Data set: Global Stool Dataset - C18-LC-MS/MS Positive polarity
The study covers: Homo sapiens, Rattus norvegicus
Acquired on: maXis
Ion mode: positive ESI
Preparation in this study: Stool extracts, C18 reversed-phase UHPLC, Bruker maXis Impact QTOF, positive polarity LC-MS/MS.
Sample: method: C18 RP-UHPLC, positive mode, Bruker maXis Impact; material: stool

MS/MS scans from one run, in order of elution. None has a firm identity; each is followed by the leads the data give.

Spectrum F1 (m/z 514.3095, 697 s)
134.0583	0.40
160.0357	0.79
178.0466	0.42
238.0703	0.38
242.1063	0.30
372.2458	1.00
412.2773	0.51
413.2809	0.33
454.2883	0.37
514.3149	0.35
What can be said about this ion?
Losses from the precursor: C2H4O2 to 454.2883.

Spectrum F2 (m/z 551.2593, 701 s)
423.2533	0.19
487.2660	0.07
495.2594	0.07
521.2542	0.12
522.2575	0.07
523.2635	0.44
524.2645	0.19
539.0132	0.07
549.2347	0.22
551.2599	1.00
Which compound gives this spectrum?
Losses from the precursor: CO to 523.2635.

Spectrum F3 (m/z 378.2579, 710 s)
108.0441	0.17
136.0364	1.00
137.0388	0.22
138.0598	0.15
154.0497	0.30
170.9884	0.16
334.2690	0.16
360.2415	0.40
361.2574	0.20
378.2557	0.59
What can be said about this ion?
Losses from the precursor: CO2 to 334.2690.
